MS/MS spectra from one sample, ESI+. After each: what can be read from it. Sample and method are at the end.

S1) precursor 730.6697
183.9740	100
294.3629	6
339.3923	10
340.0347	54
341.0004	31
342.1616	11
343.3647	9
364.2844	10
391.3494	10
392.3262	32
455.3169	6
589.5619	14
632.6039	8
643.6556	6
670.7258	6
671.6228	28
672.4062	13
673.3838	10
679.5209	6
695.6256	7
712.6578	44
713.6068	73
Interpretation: Tentative composition C47H88NO4+. Much of the strong signal is not assigned to this ion. Observed at 47.8 min.

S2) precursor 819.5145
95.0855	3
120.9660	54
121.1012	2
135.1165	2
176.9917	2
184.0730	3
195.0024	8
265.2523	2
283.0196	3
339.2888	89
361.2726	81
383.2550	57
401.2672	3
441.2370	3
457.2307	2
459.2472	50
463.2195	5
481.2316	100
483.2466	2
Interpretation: Ion C44H77NaO10P+, likely [M+Na]+ of C44H77O10P; structure open. Confidence 0.73. Observed at 48.0 min.
Peaks:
- m/z 195.0024 C3H9NaO6P+
- m/z 339.2888 C21H39O3+
- m/z 459.2472 C21H41NaO7P+
- m/z 463.2195 C23H37NaO6P+
- m/z 481.2316 C23H39NaO7P+

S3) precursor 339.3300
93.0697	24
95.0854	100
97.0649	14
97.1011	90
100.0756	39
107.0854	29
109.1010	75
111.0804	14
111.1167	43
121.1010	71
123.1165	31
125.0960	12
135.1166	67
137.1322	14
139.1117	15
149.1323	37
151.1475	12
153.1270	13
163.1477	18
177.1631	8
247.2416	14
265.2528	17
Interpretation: By mass alone: 139.1117 C9H15O+, 137.1322 C10H17+, 135.1166 C10H15+, 125.0960 C8H13O+, 123.1165 C9H15+, 121.1010 C9H13+, 111.1167 C8H15+, 111.0804 C7H11O+, 109.1010 C8H13+, 107.0854 C8H11+, 100.0756 C5H10NO+, 97.1011 C7H13+, 97.0649 C6H9O+, 95.0854 C7H11+, 93.0697 C7H9+. No confident formula. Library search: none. Observed at 48.1 min.

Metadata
Organism or sample type: Homo sapiens
Mass spectrometer: LTQ Orbitrap Velos
Material: primary human airway epithelial cells
Treatment: mock infection
Method: lipidomics, positive mode, LC-MS/MS, LTQ Orbitrap Velos
Time: 48 h
Extract: MPLEx chloroform/methanol, lipid phase
Title: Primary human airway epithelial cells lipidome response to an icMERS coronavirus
